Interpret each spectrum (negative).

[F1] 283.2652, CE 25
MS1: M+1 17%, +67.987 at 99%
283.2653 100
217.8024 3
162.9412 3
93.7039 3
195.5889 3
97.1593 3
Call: Tentative composition C18H35O2-. This scan alone may not settle the call. Elutes at 1034 s.

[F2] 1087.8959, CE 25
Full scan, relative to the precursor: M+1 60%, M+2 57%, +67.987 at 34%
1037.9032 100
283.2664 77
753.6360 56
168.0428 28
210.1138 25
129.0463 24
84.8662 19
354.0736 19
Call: Tentative composition C70H119O8-. This scan alone may not settle the call. Elutes at 1044 s.

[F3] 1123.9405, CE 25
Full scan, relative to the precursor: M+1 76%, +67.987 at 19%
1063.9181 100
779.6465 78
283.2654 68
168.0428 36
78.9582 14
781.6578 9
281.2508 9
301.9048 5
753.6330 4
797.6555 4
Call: Tentative composition C66H128N2O9P-. Elutes at 1041 s.
Peak formulas, by exact mass: 168.0428 C4H11NO4P-; 283.2654 C18H35O2-; 779.6465 C46H88N2O5P-; 1063.9181 C64H124N2O7P- (loss of C2H4O2)
Ranked candidates for C65H127N2O7P [M+HCOO]-: CCCCCCCCC=CCCCCCCCCCCCCCC(=O)NC(COP(=O)([O-])OCC[N+](C)(C)C)C(C=CCCCCCCCCCCCCC)OC(=O)CCCCCCCCCCCCCCCCC (0.11); CCCCCCCCC=CCCCCCCCCCCCCCCCC(=O)NC(COP(=O)([O-])OCC[N+](C)(C)C)C(C=CCCCCCCCCCCC)OC(=O)CCCCCCCCCCCCCCCCC (0.08); none of these (0.81)

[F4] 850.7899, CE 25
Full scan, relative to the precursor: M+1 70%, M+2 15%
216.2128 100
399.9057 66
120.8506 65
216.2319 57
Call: Tentative composition C53H104NO6-. This scan alone may not settle the call. Some main peaks are unassigned, so the spectrum may be mixed. Elutes at 1035 s.

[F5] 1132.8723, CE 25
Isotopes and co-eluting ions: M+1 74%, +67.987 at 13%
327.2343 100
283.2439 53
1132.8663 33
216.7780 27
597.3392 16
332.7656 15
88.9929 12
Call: Tentative composition C70H119NO8P-. Elutes at 1047 s.
Peak formulas, by exact mass: 283.2439 C21H31-; 327.2343 C22H31O2-; 1132.8663 precursor

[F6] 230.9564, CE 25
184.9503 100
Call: Likely inorganic or metal-containing ion. Elutes at 1047 s.

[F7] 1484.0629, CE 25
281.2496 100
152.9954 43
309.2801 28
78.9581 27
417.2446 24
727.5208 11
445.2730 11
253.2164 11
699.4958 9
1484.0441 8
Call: C83H153O17P2-; most likely C83H154O17P2 as [M-H]-. No structure assigned. Class: Glycerophospholipids. Elutes at 1038 s.
Peak formulas, by exact mass: 152.9954 C3H6O5P-; 281.2496 C18H33O2-; 309.2801 C20H37O2-; 417.2446 C28H33O3-; 445.2730 C23H42O6P-

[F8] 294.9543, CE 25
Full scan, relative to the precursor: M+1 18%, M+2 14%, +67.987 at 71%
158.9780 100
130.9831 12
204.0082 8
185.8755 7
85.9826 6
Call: Likely inorganic or metal-containing ion. Elutes at 1035 s.

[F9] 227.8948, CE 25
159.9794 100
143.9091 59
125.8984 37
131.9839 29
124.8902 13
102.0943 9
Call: Likely inorganic or metal-containing ion. Elutes at 1045 s.

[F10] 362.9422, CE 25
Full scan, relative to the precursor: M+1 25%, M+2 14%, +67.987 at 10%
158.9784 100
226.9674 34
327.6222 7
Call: Likely inorganic or metal-containing ion. This scan alone may not settle the call. Elutes at 1048 s.

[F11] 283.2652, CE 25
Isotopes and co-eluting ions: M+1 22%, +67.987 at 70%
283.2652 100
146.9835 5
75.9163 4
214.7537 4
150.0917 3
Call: Tentative composition C18H35O2-. Elutes at 1041 s.

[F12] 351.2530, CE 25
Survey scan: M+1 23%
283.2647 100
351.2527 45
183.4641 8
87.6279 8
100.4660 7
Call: Tentative composition C19H36NaO4-. This ion alone may not settle the call. Elutes at 1041 s.
Peak formulas, by exact mass: 283.2647 C18H35O2- (loss of CHNaO2); 351.2527 precursor

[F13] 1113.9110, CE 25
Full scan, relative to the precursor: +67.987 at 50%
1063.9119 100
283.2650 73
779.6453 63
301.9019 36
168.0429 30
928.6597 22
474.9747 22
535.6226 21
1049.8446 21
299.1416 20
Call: Tentative composition C72H121O8-. Elutes at 1043 s.

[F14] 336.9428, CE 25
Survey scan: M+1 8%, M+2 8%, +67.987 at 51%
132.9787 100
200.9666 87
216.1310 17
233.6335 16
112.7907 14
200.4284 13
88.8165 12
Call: Likely inorganic or metal-containing ion. This scan alone may not settle the call. Elutes at 1038 s.

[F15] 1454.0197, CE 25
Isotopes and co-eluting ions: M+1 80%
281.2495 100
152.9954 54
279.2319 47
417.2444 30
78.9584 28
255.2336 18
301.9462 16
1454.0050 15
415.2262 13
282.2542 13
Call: C81H147O17P2-; most likely C81H148O17P2 as [M-H]-. No structure assigned. Elutes at 1037 s.
Peak formulas, by exact mass: 78.9584 O3P-; 152.9954 C3H6O5P-; 255.2336 C16H31O2-; 281.2495 C18H33O2-; 415.2262 C21H36O6P-; 417.2444 C28H33O3-; 1454.0050 precursor

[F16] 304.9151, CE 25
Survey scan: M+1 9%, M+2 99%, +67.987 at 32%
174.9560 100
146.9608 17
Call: Likely inorganic or metal-containing ion. Elutes at 1044 s.

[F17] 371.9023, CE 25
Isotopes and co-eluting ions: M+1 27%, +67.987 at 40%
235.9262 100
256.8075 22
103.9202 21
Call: Likely inorganic or metal-containing ion. This scan alone may not settle the call. Elutes at 1049 s.

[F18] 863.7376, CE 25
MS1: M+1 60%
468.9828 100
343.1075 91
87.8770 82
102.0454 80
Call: Tentative composition C53H99O8-. Some main peaks are unassigned, so the spectrum may be mixed. Elutes at 1046 s.

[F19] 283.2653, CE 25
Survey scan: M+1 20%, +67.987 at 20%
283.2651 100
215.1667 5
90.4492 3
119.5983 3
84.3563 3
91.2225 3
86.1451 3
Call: Composition C18H35O2-; not identified further. This scan alone may not settle the call. Elutes at 1049 s.

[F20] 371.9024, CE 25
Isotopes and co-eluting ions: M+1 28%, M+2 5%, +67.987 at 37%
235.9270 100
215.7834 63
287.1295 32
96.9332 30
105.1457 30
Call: Likely inorganic or metal-containing ion. Elutes at 1042 s.

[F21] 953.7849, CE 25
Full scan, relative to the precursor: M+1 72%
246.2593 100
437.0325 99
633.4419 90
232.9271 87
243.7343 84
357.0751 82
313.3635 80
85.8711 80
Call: Tentative composition C60H105O8-. Some main peaks are unassigned, so the spectrum may be mixed. Elutes at 1046 s.

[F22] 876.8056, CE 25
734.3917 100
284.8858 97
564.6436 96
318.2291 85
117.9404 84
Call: Tentative composition C55H106NO6-. Some main peaks are unassigned, so the spectrum may be mixed. The spectrum may be mixed. Elutes at 1035 s.

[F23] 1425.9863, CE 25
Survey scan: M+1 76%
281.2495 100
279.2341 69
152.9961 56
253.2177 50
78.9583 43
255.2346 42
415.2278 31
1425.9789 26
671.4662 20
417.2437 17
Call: Tentative composition C79H143O17P2-. Elutes at 1036 s.
Peak formulas, by exact mass: 78.9583 O3P-; 152.9961 C3H6O5P-; 253.2177 C16H29O2-; 255.2346 C16H31O2-; 279.2341 C18H31O2-; 281.2495 C18H33O2-; 415.2278 C21H36O6P-; 417.2437 C28H33O3-; 1425.9789 precursor

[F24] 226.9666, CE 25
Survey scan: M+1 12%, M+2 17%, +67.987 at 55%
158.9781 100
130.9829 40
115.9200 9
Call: Likely inorganic or metal-containing ion. Elutes at 1045 s.

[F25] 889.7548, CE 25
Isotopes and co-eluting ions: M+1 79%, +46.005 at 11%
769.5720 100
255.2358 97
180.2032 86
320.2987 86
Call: Tentative composition C55H101O8-. This scan alone may not settle the call. Some main peaks are unassigned, so the spectrum may be mixed. Elutes at 1045 s.

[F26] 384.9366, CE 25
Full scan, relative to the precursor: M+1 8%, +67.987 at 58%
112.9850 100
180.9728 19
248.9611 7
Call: Reads as salt cluster ion (C6O6F9Na2-). Elutes at 1048 s.

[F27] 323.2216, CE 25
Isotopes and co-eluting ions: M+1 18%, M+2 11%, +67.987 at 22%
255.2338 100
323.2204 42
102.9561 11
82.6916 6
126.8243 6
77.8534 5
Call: Tentative composition C17H32NaO4-. This ion alone may not settle the call. Elutes at 1042 s.
Peak formulas, by exact mass: 255.2338 C16H31O2- (loss of CHNaO2); 323.2204 precursor

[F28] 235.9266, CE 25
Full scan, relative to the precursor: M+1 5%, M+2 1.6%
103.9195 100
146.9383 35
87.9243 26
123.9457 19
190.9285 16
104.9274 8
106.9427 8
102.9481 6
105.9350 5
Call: Likely inorganic or metal-containing ion. Elutes at 1042 s.

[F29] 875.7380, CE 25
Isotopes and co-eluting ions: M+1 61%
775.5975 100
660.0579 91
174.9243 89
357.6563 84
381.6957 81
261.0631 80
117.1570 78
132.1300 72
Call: Tentative composition C54H99O8-. Some main peaks are unassigned, so the spectrum may be mixed. Elutes at 1037 s.

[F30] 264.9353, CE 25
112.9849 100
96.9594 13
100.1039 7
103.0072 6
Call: Likely inorganic or metal-containing ion. The spectrum may be mixed. Elutes at 1047 s.

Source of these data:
Organism: Homo sapiens
Mass spectrometer: ABI Sciex 6600 TripleTOF
Preparation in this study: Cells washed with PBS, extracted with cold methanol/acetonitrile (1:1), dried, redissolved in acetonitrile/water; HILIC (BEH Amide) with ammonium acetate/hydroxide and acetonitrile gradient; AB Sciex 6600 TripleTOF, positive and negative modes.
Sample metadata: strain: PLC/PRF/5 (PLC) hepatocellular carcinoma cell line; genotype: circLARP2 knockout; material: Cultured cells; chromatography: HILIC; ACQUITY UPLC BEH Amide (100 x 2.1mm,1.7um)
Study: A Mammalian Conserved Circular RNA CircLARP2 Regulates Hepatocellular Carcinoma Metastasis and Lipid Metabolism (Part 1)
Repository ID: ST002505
